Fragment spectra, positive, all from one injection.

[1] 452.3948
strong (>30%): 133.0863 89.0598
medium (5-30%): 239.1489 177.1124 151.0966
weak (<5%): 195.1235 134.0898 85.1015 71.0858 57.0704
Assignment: [M+NH4]+ of C24H50O6; probably CCCCCCCCCCCCCCOCCOCCOCCOCCOCCO or a near isomer. (p = 0.74). Observed at 425 s.
Fragment ions: m/z 151.0966 C6H15O4+; m/z 195.1235 C8H19O5+; m/z 239.1489 C10H23O6+
Chance of each structure for C24H50O6 [M+NH4]+: CCCCCCCCCCCCCCOCCOCCOCCOCCOCCO (0.74); not listed (0.26)

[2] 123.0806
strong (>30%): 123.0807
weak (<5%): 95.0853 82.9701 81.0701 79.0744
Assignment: Likely formula C8H10O ([M+H]+, ion C8H11O+). (p = 0.71). Observed at 437 s.
Fragment ions: m/z 81.0701 C6H9+ (C2H2O lost); m/z 95.0853 C7H11+ (CO lost)

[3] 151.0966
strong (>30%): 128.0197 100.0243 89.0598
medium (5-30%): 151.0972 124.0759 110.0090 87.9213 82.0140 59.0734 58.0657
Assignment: The ion is C6H15O4+. Some main peaks are unassigned, so the spectrum may be mixed. Observed at 428 s.

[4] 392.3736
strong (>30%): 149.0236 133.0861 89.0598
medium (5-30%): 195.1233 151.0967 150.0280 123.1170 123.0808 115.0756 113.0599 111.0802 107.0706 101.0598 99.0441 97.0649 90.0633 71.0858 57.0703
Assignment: Tentatively 2-[2-(2-hexadecoxyethoxy)ethoxy]ethanol, CCCCCCCCCCCCCCCCOCCOCCOCCO or a related isomer (C22H46O4, [M+NH4]+). A better scan would help confirm this. (p = 0.61). Observed at 428 s.
Fragment ions: m/z 57.0703 C4H9+; m/z 71.0858 C5H11+; m/z 97.0649 C6H9O+; m/z 99.0441 C5H7O2+; m/z 101.0598 C5H9O2+; m/z 107.0706 C4H11O3+; m/z 111.0802 C7H11O+; m/z 113.0599 C6H9O2+; m/z 115.0756 C6H11O2+; m/z 123.1170 C9H15+; m/z 151.0967 C6H15O4+
Chance of each structure for C22H46O4 [M+NH4]+: 2-[2-(2-hexadecoxyethoxy)ethoxy]ethanol, CCCCCCCCCCCCCCCCOCCOCCOCCO (0.61); not listed (0.39)

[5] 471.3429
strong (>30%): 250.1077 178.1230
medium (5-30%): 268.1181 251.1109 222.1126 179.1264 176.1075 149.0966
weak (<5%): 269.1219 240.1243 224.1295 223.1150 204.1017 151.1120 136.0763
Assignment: Best ion formula, uncertain: C25H47N2O6+. Another ion of the same compound would help confirm this. (p = 0.69). Observed at 416 s.
Fragment ions: m/z 149.0966 C10H13O+; m/z 176.1075 C11H14NO+; m/z 178.1230 C11H16NO+; m/z 222.1126 C12H16NO3+; m/z 240.1243 C12H18NO4+; m/z 250.1077 C13H16NO4+

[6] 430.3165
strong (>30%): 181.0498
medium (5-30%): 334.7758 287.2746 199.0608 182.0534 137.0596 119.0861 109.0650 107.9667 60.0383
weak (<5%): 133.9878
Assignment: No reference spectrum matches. No formula scored well. Low-mass fragments fit 119.0861 C9H11+, 109.0650 C7H9O+. Observed at 422 s.

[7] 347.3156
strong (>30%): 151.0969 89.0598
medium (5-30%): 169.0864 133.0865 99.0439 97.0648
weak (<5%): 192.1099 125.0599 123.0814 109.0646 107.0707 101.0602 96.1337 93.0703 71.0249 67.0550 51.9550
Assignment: Tentatively 2-[2-(2-tetradecoxyethoxy)ethoxy]ethanol, CCCCCCCCCCCCCCOCCOCCOCCO or a related isomer (C20H42O4, [M+H]+). Class: Organooxygen compounds. (p = 0.56). Observed at 428 s.
Fragment ions: m/z 97.0648 C6H9O+; m/z 99.0439 C5H7O2+; m/z 109.0646 C7H9O+; m/z 151.0969 C6H15O4+
Chance of each structure for C20H42O4 [M+H]+: 2-[2-(2-tetradecoxyethoxy)ethoxy]ethanol, CCCCCCCCCCCCCCOCCOCCOCCO (0.56); not listed (0.44)

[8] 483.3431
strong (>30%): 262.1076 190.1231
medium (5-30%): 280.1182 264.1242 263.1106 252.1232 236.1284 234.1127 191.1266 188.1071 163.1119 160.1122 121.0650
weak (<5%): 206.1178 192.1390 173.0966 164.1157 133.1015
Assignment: Best ion formula, uncertain: C26H47N2O6+. Another ion of the same compound would help confirm this. (p = 0.74). Observed at 426 s.
Fragment ions: m/z 121.0650 C8H9O+; m/z 160.1122 C11H14N+; m/z 163.1119 C11H15O+; m/z 188.1071 C12H14NO+; m/z 190.1231 C12H16NO+; m/z 234.1127 C13H16NO3+; m/z 236.1284 C13H18NO3+; m/z 252.1232 C13H18NO4+; m/z 262.1076 C14H16NO4+; m/z 264.1242 C14H18NO4+

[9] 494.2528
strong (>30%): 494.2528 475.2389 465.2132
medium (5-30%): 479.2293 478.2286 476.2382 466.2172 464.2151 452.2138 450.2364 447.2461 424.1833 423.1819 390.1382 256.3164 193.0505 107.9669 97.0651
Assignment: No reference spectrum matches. No formula scored well. Low-mass fragments fit 97.0651 C6H9O+. Observed at 417 s.

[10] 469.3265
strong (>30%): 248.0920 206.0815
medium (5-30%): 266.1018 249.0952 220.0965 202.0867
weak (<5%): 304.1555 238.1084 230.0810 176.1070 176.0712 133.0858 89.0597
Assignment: Likely formula C25H41NO6 ([M+NH4]+, ion C25H45N2O6+). (p = 0.83). Observed at 417 s.
Fragment ions: m/z 202.0867 C12H12NO2+; m/z 206.0815 C11H12NO3+; m/z 220.0965 C12H14NO3+; m/z 230.0810 C13H12NO3+; m/z 248.0920 C13H14NO4+

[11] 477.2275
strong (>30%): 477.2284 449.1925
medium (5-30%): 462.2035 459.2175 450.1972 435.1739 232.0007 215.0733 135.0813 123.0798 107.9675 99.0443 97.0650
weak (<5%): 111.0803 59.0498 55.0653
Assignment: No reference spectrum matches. No formula scored well. Neutral losses: H2O to 459.2175. Low-mass fragments fit 111.0803 C7H11O+, 99.0443 C5H7O2+, 97.0650 C6H9O+. Observed at 418 s.

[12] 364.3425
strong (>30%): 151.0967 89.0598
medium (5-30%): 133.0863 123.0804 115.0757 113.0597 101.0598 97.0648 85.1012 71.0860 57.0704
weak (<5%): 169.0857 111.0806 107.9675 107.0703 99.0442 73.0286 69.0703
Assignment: Tentatively 2-[2-(2-tetradecoxyethoxy)ethoxy]ethanol, CCCCCCCCCCCCCCOCCOCCOCCO or a related isomer (C20H42O4, [M+NH4]+). (p = 0.57). Observed at 434 s.
Fragment ions: m/z 57.0704 C4H9+; m/z 71.0860 C5H11+; m/z 85.1012 C6H13+; m/z 97.0648 C6H9O+; m/z 99.0442 C5H7O2+; m/z 101.0598 C5H9O2+; m/z 107.0703 C4H11O3+; m/z 113.0597 C6H9O2+; m/z 115.0757 C6H11O2+; m/z 151.0967 C6H15O4+
Chance of each structure for C20H42O4 [M+NH4]+: 2-[2-(2-tetradecoxyethoxy)ethoxy]ethanol, CCCCCCCCCCCCCCOCCOCCOCCO (0.57); not listed (0.43)

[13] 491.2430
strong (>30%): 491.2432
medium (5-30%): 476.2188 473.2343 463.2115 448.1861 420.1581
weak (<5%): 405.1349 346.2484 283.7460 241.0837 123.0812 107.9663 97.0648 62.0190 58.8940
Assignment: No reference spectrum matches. No formula scored well. Neutral losses: H2O to 473.2343, C2H4 to 463.2115. Low-mass fragments fit 97.0648 C6H9O+. Observed at 413 s.

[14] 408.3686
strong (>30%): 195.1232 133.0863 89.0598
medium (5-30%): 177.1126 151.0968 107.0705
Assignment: Tentatively 2-[2-[2-(2-tetradecoxyethoxy)ethoxy]ethoxy]ethanol, CCCCCCCCCCCCCCOCCOCCOCCOCCO or a related isomer (C22H46O5, [M+NH4]+). Class: Organooxygen compounds. (p = 0.65). Observed at 426 s.
Fragment ions: m/z 107.0705 C4H11O3+; m/z 151.0968 C6H15O4+; m/z 195.1232 C8H19O5+
Chance of each structure for C22H46O5 [M+NH4]+: 2-[2-[2-(2-tetradecoxyethoxy)ethoxy]ethoxy]ethanol, CCCCCCCCCCCCCCOCCOCCOCCOCCO (0.65); not listed (0.35)

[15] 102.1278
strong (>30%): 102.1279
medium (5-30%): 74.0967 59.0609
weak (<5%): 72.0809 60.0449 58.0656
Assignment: [M+H]+ of C6H15N, probably Triethylamine, CCN(CC)CC. Class: Organonitrogen compounds. (p = 0.72). Observed at 429 s.
Fragment ions: m/z 58.0656 C3H8N+ (C3H8 lost); m/z 72.0809 C4H10N+ (C2H6 lost); m/z 74.0967 C4H12N+ (C2H4 lost); m/z 102.1279 C6H16N+ precursor
Chance of each structure for C6H15N [M+H]+: Triethylamine, CCN(CC)CC (0.72); not listed (0.28)

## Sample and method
Source: Homo sapiens
MS platform: Q Exactive
Study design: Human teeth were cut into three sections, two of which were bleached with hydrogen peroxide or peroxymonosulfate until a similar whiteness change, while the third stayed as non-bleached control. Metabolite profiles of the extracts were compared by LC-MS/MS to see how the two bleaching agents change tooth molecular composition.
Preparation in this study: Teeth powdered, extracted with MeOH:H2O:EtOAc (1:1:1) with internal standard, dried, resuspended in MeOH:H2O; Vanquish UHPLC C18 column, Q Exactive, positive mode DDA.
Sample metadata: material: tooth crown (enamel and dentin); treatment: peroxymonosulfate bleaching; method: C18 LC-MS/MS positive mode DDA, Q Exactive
Project: phase 3 300 human teeth samples
Keywords: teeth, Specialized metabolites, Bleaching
